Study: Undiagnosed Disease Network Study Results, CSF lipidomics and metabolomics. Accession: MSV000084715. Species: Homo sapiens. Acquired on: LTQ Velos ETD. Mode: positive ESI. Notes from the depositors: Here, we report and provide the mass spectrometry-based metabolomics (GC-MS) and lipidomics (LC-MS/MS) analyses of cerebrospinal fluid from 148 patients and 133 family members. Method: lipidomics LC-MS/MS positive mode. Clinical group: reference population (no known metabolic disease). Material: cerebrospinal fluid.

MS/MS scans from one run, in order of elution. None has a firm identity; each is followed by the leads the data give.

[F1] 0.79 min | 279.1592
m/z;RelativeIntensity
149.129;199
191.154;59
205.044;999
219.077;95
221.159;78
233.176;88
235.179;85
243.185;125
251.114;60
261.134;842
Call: Composition C16H23O4+; not identified further. A better scan would help confirm this. Much of the strong signal is not assigned to this ion.

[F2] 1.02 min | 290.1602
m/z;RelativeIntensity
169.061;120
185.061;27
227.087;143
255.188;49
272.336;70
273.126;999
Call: Composition C13H24NO6+; not identified further. A better scan would help confirm this. Much of the strong signal is not assigned to this ion.

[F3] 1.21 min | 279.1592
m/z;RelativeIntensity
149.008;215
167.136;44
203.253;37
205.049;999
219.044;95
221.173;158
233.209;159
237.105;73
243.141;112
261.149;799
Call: Likely formula C16H22O4 ([M+H]+, ion C16H23O4+). Much of the strong signal is not assigned to this ion.

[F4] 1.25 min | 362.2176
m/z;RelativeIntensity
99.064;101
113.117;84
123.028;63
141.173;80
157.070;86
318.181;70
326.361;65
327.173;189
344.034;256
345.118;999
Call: Composition C17H32NO7+; not identified further. A better scan would help confirm this. Much of the strong signal is not assigned to this ion.

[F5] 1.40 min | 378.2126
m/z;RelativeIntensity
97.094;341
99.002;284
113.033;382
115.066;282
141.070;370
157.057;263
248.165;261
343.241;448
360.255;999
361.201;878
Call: Tentative composition C17H32NO8+. A better scan would help confirm this.

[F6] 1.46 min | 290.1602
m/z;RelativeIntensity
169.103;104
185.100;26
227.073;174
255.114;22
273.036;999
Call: Tentative composition C13H24NO6+. A better scan would help confirm this. Much of the strong signal is not assigned to this ion.

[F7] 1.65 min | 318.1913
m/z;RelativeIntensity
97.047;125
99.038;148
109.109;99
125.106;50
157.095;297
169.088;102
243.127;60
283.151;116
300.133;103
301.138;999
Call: Composition C15H28NO6+; not identified further. A better scan would help confirm this. Much of the strong signal is not assigned to this ion.

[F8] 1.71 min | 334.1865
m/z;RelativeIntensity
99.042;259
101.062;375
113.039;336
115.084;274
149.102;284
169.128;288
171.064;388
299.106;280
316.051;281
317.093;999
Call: By mass alone: 113.039 C9H5+.

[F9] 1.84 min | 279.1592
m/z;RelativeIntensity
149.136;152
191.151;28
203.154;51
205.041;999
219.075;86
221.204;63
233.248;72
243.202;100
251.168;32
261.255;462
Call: Composition C16H23O4+; not identified further. A better scan would help confirm this. Much of the strong signal is not assigned to this ion.

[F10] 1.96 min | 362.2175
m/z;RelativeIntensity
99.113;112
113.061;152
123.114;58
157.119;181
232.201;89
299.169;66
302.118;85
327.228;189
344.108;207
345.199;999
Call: Composition C17H32NO7+; not identified further. A better scan would help confirm this. Much of the strong signal is not assigned to this ion.

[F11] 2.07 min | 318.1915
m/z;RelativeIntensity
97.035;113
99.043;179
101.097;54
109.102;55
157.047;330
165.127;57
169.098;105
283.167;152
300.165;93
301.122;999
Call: Composition C15H28NO6+; not identified further. A better scan would help confirm this. Much of the strong signal is not assigned to this ion.

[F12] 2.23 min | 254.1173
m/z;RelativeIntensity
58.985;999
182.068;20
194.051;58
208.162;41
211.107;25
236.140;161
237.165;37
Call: Tentative composition C16H16NO2+. A better scan would help confirm this. Much of the strong signal is not assigned to this ion.

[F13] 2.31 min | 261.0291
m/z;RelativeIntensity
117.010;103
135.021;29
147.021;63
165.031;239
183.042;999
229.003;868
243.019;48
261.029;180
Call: Reads as metal adduct ion.

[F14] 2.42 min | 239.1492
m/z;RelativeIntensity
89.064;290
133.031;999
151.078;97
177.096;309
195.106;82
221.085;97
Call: Composition C10H23O6+; not identified further. A better scan would help confirm this. Much of the strong signal is not assigned to this ion.

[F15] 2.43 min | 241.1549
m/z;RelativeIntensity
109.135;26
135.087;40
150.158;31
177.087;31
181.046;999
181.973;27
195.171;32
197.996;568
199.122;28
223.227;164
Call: Tentative composition C12H21N2O3+. A better scan would help confirm this. Much of the strong signal is not assigned to this ion.

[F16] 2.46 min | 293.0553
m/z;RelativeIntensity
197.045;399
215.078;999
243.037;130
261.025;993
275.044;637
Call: Tentative composition C7H19O8P2+. This ion alone may not settle the call.

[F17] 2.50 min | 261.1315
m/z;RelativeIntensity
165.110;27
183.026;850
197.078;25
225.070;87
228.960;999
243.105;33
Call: Tentative composition C10H22NaO6+. This ion alone may not settle the call. Much of the strong signal is not assigned to this ion.

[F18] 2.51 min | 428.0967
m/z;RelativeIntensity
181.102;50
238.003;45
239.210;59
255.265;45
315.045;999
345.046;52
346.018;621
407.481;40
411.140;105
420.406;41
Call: Unassigned.

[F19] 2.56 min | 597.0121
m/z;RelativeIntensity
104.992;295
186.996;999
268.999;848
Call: Reads as salt cluster ion (C14H21O14Na8+).

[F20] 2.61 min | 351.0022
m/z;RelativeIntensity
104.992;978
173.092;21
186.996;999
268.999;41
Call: Reads as salt cluster ion (C8H12O8Na5+).

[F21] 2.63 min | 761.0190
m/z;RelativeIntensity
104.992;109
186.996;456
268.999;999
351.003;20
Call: Reads as salt cluster ion (C18H27O18Na10+).

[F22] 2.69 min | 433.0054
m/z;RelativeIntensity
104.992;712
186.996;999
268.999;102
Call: Reads as salt cluster ion (C10H15O10Na6+).

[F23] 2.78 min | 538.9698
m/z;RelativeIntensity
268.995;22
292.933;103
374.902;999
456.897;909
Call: Reads as inorganic or metal-containing ion. A better scan would help confirm this.

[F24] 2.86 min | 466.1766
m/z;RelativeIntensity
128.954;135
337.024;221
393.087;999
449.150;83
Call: Formula candidates: C28H24N3O4+ (score 0.86, explains 52%). Under C28H24N3O4+: fragments: 449.150 C28H21N2O4+, 393.087 C24H13N2O4+.

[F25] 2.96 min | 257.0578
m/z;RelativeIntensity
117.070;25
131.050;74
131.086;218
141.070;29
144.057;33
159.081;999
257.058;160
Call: Mass differences fit H3PO4 to 159.081. By mass alone: 131.086 C10H11+. Formula candidates: C11H14O5P+ (score 0.49, explains 90%); C12H14ClO4+ (score 0.35, explains 90%); C13H14KO3+ (score 0.10, explains 90%).

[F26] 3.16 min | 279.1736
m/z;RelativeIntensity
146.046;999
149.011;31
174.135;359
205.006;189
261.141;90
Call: Not annotated.

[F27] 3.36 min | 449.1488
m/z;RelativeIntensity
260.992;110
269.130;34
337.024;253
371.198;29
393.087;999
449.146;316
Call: Mass differences fit C4H8 to 393.087. Formula candidates: C19H31O8P2+ (score 0.38, explains 86%); C24H27NaO5P+ (score 0.17, explains 86%).

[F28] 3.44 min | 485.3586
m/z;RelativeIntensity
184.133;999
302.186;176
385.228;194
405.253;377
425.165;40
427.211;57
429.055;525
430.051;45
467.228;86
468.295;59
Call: Tentative composition C26H49N2O6+. A better scan would help confirm this.

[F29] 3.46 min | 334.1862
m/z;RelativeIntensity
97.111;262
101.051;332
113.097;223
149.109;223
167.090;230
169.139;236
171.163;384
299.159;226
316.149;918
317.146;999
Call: Composition C15H28NO7+; not identified further. A better scan would help confirm this.

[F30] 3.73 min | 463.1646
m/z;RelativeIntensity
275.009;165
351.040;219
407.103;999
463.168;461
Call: Mass differences fit C4H8 to 407.103. Formula candidates: C20H33O8P2+ (score 0.39, explains 100%).
